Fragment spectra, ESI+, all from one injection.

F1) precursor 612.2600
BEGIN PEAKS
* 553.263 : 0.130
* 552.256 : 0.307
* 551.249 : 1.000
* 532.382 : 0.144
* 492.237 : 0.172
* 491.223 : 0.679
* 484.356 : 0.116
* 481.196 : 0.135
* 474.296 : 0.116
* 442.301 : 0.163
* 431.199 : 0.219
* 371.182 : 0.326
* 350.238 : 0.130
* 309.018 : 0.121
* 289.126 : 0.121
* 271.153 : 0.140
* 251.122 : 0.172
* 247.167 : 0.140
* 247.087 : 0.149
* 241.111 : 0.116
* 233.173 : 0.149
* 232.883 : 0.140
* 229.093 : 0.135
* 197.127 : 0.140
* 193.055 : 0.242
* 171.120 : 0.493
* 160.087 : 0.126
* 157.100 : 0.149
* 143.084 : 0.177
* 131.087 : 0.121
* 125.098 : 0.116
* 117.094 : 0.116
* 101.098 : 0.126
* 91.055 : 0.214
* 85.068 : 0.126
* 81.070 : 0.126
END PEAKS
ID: Small ions: 91.055 C7H7+, 81.070 C6H9+. Eluted at 5.0 min.

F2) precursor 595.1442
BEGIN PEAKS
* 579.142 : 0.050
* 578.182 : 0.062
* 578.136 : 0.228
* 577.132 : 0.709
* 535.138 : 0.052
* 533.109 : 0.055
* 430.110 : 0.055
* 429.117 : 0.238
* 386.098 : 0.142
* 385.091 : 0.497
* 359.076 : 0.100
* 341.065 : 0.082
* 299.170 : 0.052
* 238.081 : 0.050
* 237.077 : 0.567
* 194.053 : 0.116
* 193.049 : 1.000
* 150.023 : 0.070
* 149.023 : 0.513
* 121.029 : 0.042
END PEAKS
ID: [M+H]+ of C30H26O13; best candidate, uncertain: O=C(O)c1ccc(C(=O)OCCOC(=O)c2ccc(C(=O)OCCOC(=O)c3ccc(C(=O)OCCO)cc3)cc2)cc1. Estimated probability 0.60. Eluted at 5.1 min.
Fragment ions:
  m/z 577.132 C30H25O12+ loss of H2O
  m/z 533.109 C28H21O11+ loss of C2H6O2
  m/z 429.117 C22H21O9+
  m/z 385.091 C20H17O8+
  m/z 359.076 C18H15O8+
  m/z 341.065 C18H13O7+
  m/z 237.077 C12H13O5+
  m/z 193.049 C10H9O4+
  m/z 149.023 C8H5O3+
  m/z 121.029 C7H5O2+
Possible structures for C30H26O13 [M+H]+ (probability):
  O=C(O)c1ccc(C(=O)OCCOC(=O)c2ccc(C(=O)OCCOC(=O)c3ccc(C(=O)OCCO)cc3)cc2)cc1: 0.60
  other: 0.40

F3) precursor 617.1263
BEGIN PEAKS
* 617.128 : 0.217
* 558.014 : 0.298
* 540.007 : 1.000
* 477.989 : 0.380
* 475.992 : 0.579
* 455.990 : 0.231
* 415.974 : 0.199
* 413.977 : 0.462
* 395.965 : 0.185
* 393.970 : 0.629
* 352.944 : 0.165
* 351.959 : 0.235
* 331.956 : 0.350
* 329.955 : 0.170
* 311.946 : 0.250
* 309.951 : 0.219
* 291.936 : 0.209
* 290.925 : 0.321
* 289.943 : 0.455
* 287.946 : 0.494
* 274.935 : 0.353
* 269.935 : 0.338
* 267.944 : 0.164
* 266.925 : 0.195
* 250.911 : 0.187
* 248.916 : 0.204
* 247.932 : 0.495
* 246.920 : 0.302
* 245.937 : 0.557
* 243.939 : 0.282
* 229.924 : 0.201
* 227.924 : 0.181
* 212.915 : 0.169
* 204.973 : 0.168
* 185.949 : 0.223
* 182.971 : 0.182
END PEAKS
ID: Composition C30H26NaO13+; not identified further. This ion alone may not settle the call. Much of the strong signal is not assigned to this ion. Eluted at 5.1 min.

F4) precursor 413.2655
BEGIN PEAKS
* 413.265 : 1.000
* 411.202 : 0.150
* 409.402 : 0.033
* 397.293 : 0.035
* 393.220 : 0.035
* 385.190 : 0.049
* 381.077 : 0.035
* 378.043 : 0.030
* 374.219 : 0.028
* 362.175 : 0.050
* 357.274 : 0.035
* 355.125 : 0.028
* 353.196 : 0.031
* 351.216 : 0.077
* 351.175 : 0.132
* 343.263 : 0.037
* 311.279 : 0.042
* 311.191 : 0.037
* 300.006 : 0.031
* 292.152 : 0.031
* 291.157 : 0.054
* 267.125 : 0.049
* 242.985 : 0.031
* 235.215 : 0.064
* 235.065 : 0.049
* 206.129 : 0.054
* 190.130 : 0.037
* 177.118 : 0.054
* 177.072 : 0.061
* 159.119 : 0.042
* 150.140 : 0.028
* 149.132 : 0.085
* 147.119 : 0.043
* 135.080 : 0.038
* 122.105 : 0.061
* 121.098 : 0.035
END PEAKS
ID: Best ion formula, uncertain: C24H38NaO4+. This scan alone may not settle the call. Eluted at 5.1 min.

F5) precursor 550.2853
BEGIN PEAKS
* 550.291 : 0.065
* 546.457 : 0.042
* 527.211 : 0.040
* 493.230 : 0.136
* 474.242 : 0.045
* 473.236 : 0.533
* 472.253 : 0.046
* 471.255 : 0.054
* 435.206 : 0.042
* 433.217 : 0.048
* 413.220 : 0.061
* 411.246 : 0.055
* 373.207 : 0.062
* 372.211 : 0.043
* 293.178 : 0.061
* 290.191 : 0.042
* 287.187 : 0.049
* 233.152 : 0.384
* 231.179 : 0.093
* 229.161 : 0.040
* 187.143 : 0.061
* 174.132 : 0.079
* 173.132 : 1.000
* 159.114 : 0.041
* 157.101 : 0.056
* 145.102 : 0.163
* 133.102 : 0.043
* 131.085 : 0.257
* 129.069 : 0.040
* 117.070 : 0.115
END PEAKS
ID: Best ion formula, uncertain: C25H44NO12+. This scan alone may not settle the call. Estimated probability 0.81. Eluted at 5.1 min.
Fragment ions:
  m/z 550.291 C25H44NO12+ (precursor)
  m/z 473.236 C23H37O10+ loss of C2H7NO2
  m/z 472.253 C23H38NO9+ loss of C2H6O3
  m/z 471.255 C24H39O9+ loss of CH5NO3
  m/z 373.207 C15H33O10+
  m/z 290.191 C21H24N+
  m/z 233.152 C15H21O2+
  m/z 173.132 C13H17+
  m/z 157.101 C12H13+
  m/z 133.102 C10H13+
  m/z 131.085 C10H11+
  m/z 129.069 C10H9+
  m/z 117.070 C9H9+

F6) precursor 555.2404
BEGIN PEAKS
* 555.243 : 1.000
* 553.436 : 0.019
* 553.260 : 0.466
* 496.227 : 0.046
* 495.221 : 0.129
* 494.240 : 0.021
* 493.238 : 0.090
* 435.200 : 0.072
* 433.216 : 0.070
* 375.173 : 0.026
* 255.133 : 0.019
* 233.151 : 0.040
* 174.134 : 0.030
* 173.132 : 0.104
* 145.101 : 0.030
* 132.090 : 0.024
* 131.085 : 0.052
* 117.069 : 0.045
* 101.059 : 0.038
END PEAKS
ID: Best ion formula, uncertain: C25H40NaO12+. This ion alone may not settle the call. Estimated probability 0.77. Eluted at 5.1 min.
Fragment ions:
  m/z 555.243 C25H40NaO12+ (precursor)
  m/z 493.238 C24H38NaO9+ loss of CH2O3
  m/z 433.216 C22H34NaO7+
  m/z 233.151 C13H22NaO2+
  m/z 173.132 C13H17+
  m/z 145.101 C11H13+
  m/z 131.085 C10H11+
  m/z 117.069 C9H9+
  m/z 101.059 C5H9O2+

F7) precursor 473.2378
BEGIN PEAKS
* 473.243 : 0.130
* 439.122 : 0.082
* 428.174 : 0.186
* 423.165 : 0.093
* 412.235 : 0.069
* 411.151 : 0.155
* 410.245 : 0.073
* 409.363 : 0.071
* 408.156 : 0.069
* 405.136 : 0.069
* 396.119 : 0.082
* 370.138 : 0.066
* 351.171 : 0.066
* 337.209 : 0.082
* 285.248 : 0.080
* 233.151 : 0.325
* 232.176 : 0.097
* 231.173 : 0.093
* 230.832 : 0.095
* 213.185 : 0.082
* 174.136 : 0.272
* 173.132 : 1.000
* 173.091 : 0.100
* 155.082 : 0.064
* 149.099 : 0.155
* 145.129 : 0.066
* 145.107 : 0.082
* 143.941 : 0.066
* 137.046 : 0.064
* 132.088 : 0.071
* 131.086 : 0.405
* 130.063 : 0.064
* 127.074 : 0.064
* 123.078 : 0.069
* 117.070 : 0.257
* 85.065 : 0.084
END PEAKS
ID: Best ion formula, uncertain: C23H37O10+. Estimated probability 0.59. Eluted at 5.1 min.
Fragment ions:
  m/z 231.173 C16H23O+
  m/z 213.185 C13H25O2+
  m/z 173.132 C13H17+
  m/z 131.086 C10H11+
  m/z 127.074 C7H11O2+
  m/z 117.070 C9H9+
  m/z 85.065 C5H9O+

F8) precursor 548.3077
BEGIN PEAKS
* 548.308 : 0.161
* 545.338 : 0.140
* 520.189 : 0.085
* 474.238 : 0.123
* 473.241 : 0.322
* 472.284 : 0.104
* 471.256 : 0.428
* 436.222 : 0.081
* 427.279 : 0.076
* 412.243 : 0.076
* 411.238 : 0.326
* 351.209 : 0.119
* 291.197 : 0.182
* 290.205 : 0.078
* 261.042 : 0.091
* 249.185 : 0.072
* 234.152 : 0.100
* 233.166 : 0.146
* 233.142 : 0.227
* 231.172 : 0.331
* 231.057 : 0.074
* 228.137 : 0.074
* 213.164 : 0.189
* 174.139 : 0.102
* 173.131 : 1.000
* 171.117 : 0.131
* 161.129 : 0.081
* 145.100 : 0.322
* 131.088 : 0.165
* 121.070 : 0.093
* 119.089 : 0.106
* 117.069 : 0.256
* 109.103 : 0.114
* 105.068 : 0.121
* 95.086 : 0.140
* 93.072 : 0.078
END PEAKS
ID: Best ion formula, uncertain: C26H46NO11+. Estimated probability 0.59. Eluted at 5.1 min.
Fragment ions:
  m/z 548.308 C26H46NO11+ (precursor)
  m/z 471.256 C24H39O9+ loss of C2H7NO2
  m/z 411.238 C22H35O7+
  m/z 291.197 C21H25N+•
  m/z 249.185 C16H25O2+
  m/z 228.137 C15H18NO+
  m/z 213.164 C16H21+
  m/z 173.131 C13H17+
  m/z 171.117 C13H15+
  m/z 145.100 C11H13+
  m/z 117.069 C9H9+
  m/z 95.086 C7H11+

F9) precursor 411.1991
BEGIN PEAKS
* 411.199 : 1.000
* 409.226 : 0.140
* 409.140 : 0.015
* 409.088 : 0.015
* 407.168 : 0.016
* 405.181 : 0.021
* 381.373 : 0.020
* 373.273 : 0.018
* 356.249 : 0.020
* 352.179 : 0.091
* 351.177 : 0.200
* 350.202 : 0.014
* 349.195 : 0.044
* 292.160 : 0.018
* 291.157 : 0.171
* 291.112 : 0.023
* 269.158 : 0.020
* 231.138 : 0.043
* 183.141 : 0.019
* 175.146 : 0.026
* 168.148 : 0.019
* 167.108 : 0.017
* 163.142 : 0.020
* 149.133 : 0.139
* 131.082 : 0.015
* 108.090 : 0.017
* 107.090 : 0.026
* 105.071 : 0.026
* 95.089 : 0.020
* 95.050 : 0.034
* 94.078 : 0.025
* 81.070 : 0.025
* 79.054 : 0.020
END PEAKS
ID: Best ion formula, uncertain: C19H32NaO8+. Eluted at 5.1 min.

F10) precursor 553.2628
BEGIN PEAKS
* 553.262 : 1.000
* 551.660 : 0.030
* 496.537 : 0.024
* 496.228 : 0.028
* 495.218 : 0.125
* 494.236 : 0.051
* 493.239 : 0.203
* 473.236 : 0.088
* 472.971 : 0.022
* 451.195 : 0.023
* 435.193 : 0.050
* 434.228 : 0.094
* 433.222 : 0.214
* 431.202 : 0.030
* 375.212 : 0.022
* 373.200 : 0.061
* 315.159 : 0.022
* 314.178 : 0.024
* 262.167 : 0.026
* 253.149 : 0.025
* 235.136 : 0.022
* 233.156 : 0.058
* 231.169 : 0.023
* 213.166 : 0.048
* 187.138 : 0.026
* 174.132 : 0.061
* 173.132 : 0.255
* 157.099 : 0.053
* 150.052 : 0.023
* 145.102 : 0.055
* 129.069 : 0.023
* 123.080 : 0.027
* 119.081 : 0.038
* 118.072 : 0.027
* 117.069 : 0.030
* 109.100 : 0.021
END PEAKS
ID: Best ion formula, uncertain: C26H42NaO11+. Estimated probability 0.55. Eluted at 5.1 min.
Fragment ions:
  m/z 553.262 C26H42NaO11+ (precursor)
  m/z 495.218 C23H36NaO10+ loss of C3H6O
  m/z 493.239 C24H38NaO9+ loss of C2H4O2
  m/z 433.222 C24H33O7+
  m/z 431.202 C22H32NaO7+
  m/z 375.212 C20H32NaO5+
  m/z 173.132 C13H17+
  m/z 129.069 C10H9+
  m/z 123.080 C8H11O+
  m/z 117.069 C9H9+
  m/z 109.100 C8H13+

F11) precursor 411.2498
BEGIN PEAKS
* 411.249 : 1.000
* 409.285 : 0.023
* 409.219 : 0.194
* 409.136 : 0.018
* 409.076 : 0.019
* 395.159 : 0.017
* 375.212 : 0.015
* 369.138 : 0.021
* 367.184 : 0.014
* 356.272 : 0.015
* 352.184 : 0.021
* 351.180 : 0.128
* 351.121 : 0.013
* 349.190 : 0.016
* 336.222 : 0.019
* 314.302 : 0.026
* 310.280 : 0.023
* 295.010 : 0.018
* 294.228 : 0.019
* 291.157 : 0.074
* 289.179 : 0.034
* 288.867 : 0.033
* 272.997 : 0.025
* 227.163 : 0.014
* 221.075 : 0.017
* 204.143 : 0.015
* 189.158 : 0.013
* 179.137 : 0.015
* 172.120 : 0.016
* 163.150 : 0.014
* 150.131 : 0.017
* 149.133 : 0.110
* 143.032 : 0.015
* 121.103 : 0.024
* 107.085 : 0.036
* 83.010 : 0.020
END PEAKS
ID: Best ion formula, uncertain: C24H36NaO4+. This scan alone may not settle the call. Eluted at 5.1 min.

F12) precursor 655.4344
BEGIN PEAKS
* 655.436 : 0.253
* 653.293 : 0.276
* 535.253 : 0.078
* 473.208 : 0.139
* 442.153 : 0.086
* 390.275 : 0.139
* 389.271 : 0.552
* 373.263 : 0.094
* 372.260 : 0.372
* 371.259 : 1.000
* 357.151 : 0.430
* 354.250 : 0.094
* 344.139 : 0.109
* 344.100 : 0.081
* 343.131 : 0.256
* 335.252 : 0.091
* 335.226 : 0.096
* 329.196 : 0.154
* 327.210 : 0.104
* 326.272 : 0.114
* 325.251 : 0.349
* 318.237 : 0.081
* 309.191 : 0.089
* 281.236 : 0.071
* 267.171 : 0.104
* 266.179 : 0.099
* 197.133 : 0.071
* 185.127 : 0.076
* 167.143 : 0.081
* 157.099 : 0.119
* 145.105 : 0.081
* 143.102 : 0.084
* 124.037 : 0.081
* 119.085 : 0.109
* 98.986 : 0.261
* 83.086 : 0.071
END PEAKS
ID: Small ions: 167.143 C11H19O+, 119.085 C9H11+, 83.086 C6H11+. Eluted at 5.2 min.

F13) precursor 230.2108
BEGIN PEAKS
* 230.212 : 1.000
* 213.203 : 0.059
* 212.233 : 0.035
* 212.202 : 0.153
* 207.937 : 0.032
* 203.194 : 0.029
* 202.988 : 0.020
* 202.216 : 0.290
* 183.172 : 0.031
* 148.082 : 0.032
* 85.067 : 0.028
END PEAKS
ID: Composition C13H28NO2+; not identified further. This scan alone may not settle the call. Eluted at 5.2 min.

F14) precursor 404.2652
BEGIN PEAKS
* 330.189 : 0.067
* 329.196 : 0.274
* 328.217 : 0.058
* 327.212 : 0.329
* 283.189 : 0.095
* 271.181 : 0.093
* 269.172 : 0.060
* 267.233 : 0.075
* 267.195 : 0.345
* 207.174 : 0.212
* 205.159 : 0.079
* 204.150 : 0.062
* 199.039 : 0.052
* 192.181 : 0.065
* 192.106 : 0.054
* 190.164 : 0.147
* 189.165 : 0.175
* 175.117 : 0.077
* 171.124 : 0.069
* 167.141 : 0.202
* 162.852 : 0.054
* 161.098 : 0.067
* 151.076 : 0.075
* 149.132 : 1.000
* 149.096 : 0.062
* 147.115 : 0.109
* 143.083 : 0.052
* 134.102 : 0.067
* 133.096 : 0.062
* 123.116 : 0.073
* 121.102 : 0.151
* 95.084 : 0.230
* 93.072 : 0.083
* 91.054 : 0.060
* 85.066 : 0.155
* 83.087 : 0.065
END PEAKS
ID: C20H38NO7+; most likely C20H34O7 as [M+NH4]+. No structure assigned. This scan alone may not settle the call. Estimated probability 0.71. Eluted at 5.2 min.
Fragment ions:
  m/z 330.189 C16H28NO6+ loss of C4H10O
  m/z 329.196 C17H29O6+ loss of C3H9NO
  m/z 283.189 C16H27O4+
  m/z 267.195 C16H27O3+
  m/z 207.174 C14H23O+
  m/z 205.159 C14H21O+
  m/z 149.132 C11H17+
  m/z 149.096 C10H13O+
  m/z 123.116 C9H15+
  m/z 91.054 C7H7+

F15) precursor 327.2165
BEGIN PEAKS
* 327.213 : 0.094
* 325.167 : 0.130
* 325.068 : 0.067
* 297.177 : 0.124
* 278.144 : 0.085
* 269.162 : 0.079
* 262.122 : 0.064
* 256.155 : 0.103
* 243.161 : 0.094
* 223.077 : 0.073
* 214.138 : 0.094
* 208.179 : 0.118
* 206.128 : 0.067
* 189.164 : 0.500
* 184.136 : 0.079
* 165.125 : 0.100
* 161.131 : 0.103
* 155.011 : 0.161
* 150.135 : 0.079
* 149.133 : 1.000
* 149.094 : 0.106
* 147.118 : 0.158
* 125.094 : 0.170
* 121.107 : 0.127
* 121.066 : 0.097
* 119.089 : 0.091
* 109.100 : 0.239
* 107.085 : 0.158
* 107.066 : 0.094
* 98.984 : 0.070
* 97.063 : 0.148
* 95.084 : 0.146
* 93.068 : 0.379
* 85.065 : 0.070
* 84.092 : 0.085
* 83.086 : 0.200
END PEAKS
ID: Best ion formula, uncertain: C18H31O5+. This scan alone may not settle the call. Estimated probability 0.79. Eluted at 5.2 min.
Fragment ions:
  m/z 327.213 C18H31O5+ (precursor)
  m/z 189.164 C14H21+
  m/z 149.133 C11H17+
  m/z 109.100 C8H13+
  m/z 107.085 C8H11+
  m/z 85.065 C5H9O+
  m/z 83.086 C6H11+

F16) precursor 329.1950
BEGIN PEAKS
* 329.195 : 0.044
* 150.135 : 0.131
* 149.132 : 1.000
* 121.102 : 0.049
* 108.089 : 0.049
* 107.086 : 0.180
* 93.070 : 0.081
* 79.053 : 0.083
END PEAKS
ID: C17H29O6+; most likely C17H28O6 as [M+H]+. No structure assigned. Class: Carboxylic acids and derivatives. Estimated probability 0.88. Eluted at 5.2 min.
Fragment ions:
  m/z 329.195 C17H29O6+ (precursor)
  m/z 149.132 C11H17+
  m/z 121.102 C9H13+
  m/z 107.086 C8H11+
  m/z 93.070 C7H9+
  m/z 79.053 C6H7+

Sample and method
Species: Homo sapiens
Mass spectrometer: maXis
Study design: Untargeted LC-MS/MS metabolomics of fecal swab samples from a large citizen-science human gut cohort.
Clinical group: unhealthy (not otherwise specified)
Extract: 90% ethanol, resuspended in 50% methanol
Material: feces
Project: AmericanGut3K dataset
